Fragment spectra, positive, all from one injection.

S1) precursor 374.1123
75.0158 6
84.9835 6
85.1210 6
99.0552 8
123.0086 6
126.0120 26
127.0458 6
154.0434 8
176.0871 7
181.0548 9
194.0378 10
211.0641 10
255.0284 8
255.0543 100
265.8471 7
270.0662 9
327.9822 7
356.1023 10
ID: [M+H]+ of C13H19N5O6S; best candidate, uncertain: CC(N)C(NC(=O)C(=NOC(C)(C)C(=O)O)c1csc(N)n1)C(=O)O. Likely class: Carboxylic acids and derivatives. Confidence 0.65. RT 84 s.
Peak formulas, by exact mass: 99.0552 = C4H7N2O+; 126.0120 = C4H4N3S+; 154.0434 = C6H8N3S+; 181.0548 = C7H9N4S+; 194.0378 = C8H8N3OS+; 255.0543 = C9H11N4O3S+; 270.0662 = C9H12N5O3S+; 356.1023 = C13H18N5O5S+
Candidates for C13H19N5O6S [M+H]+, with the chance of each: CC(N)C(NC(=O)C(=NOC(C)(C)C(=O)O)c1csc(N)n1)C(=O)O 0.65; other 0.35

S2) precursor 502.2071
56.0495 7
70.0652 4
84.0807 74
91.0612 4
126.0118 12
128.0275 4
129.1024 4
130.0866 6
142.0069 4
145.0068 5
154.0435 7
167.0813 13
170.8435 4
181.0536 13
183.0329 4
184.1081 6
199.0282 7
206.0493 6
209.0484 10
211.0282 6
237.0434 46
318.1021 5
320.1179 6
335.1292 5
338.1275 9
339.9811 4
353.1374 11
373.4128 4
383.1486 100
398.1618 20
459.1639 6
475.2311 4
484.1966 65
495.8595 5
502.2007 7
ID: Likely formula C19H31N7O7S ([M+H]+, ion C19H32N7O7S+). Confidence 0.71. RT 66 s.
Peak formulas, by exact mass: 56.0495 = C3H6N+; 84.0807 = C5H10N+; 126.0118 = C4H4N3S+; 129.1024 = C6H13N2O+; 130.0866 = C6H12NO2+; 145.0068 = C4H5N2O2S+; 154.0435 = C6H8N3S+; 167.0813 = C8H11N2O2+; 184.1081 = C8H14N3O2+; 206.0493 = C8H8N5S+; 383.1486 = C15H23N6O4S+; 398.1618 = C15H24N7O4S+; 459.1639 = C17H27N6O7S+; 484.1966 = C19H30N7O6S+
Candidates for C19H31N7O7S [M+H]+, with the chance of each: CC(N)C(NC(=O)C(=NOC(C)(C)C(=O)O)c1csc(N)n1)C(=O)NCCCCC(N)C(=O)O (in silico) 0.12; CC(N)C(NC(=O)C(=NOC(C)(C)C(=O)O)c1csc(N)n1)C(=O)NC(CCCCN)C(=O)O (in silico) 0.04; other 0.84

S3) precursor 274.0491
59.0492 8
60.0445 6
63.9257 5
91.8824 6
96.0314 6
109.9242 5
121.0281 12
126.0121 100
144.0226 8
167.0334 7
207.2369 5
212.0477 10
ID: [M+H]+ of C9H11N3O5S; best candidate, uncertain: CC(C)(ON=C(C(=O)O)c1csc(N)n1)C(=O)O. Confidence 0.57. RT 72 s.
Peak formulas, by exact mass: 59.0492 = C3H7O+; 60.0445 = C2H6NO+; 121.0281 = C7H5O2+; 126.0121 = C4H4N3S+; 144.0226 = C4H6N3OS+; 167.0334 = C8H7O4+; 212.0477 = C8H10N3O2S+
Candidates for C9H11N3O5S [M+H]+, with the chance of each: CC(C)(ON=C(C(=O)O)c1csc(N)n1)C(=O)O 0.57; other 0.43

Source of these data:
Species: Homo sapiens
Mass spectrometer: Q Exactive
Run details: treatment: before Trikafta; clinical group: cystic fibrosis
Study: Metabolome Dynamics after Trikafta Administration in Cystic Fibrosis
